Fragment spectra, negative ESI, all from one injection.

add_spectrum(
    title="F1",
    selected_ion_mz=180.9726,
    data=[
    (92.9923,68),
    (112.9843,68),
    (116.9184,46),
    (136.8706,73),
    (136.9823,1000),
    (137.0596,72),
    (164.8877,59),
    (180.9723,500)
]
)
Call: Reads as inorganic or metal-containing ion. RT = 5.2 min Collision energy 21.5.

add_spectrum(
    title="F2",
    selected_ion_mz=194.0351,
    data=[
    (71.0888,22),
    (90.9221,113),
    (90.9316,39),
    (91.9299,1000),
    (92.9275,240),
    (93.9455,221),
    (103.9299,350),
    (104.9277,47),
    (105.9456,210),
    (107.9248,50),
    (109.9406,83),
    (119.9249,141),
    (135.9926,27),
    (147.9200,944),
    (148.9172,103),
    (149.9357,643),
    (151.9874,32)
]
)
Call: Reads as inorganic or metal-containing ion. The spectrum may be mixed. RT = 5.2 min Collision energy 21.5.

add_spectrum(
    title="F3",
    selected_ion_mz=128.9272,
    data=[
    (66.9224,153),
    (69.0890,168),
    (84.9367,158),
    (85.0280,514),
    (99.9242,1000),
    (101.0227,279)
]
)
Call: Reads as inorganic or metal-containing ion. This scan alone may not settle the call. The spectrum may be mixed. RT = 5.2 min Collision energy 21.5.

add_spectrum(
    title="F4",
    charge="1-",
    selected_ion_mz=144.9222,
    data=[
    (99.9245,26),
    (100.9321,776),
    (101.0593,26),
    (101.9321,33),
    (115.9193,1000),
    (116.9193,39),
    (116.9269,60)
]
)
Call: Reads as inorganic or metal-containing ion. RT = 5.2 min Collision energy 21.5.

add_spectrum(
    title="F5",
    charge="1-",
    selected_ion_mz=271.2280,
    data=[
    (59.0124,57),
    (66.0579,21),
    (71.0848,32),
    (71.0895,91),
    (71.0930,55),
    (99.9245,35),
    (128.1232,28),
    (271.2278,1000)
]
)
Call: Best ion formula, uncertain: C16H31O3-. RT = 5.2 min Collision energy 21.5.

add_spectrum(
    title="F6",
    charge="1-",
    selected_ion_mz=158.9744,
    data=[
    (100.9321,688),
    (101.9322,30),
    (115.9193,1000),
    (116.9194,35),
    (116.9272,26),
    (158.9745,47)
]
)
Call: Reads as inorganic or metal-containing ion. RT = 5.2 min Collision energy 21.5.

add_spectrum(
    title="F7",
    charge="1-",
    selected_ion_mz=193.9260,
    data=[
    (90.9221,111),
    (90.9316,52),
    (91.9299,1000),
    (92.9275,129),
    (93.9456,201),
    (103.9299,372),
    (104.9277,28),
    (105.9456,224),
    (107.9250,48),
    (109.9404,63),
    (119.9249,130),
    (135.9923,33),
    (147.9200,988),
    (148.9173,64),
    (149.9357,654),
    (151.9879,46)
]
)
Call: Reads as inorganic or metal-containing ion. RT = 5.2 min Collision energy 21.5.

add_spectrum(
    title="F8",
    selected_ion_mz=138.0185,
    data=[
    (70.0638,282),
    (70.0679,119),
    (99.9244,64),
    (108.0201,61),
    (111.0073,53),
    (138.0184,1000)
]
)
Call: Reads as inorganic or metal-containing ion. This scan alone may not settle the call. RT = 5.2 min Collision energy 21.5.

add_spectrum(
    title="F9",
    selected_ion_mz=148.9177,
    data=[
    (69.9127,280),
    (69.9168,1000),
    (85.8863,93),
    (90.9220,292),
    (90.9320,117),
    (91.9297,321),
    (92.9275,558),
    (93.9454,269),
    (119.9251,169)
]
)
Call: Reads as inorganic or metal-containing ion. RT = 5.2 min Collision energy 21.5.

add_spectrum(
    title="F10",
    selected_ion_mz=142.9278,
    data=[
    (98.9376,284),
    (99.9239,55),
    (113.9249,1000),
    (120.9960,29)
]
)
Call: Reads as inorganic or metal-containing ion. RT = 5.2 min Collision energy 21.5.

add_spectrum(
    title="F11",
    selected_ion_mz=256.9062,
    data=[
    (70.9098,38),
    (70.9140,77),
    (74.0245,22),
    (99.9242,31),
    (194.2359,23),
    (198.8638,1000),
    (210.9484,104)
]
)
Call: Reads as inorganic or metal-containing ion. This scan alone may not settle the call. RT = 5.2 min Collision energy 21.5.

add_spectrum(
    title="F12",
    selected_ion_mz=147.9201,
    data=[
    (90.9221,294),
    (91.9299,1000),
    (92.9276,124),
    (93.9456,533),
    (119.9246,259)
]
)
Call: Reads as inorganic or metal-containing ion. RT = 5.2 min Collision energy 21.5.

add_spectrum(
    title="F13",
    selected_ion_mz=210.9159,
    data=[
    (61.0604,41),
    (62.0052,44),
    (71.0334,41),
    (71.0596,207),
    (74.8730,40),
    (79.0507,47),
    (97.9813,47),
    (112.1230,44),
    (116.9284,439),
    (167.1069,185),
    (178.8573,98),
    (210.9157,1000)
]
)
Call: Reads as inorganic or metal-containing ion. This scan alone may not settle the call. RT = 5.2 min Collision energy 21.5.

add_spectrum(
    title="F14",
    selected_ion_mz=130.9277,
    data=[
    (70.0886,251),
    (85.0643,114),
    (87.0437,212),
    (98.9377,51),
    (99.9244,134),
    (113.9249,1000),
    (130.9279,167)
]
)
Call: Reads as inorganic or metal-containing ion. RT = 5.2 min Collision energy 21.5.

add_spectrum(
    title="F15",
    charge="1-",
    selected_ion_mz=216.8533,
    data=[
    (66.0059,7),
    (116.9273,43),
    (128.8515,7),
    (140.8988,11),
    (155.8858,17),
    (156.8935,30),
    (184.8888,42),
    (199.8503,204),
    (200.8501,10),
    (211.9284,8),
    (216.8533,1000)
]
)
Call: Reads as inorganic or metal-containing ion. RT = 5.2 min Collision energy 21.5.

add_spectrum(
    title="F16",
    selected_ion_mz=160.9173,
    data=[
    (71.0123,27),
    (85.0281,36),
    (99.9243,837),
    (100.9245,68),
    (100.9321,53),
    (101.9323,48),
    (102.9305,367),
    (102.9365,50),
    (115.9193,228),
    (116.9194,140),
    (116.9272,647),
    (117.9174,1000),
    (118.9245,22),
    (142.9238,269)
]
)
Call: Reads as inorganic or metal-containing ion. The spectrum may be mixed. RT = 5.2 min Collision energy 21.5.

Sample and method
Species: Solanum lycopersicum
Instrument: Thermo Q Exactive Plus Orbitrap
Extract: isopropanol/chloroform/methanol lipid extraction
Method: C30 reversed phase, negative mode
Material: roots
Treatment: control (no waterlogging)
Strain: Moneymaker
Data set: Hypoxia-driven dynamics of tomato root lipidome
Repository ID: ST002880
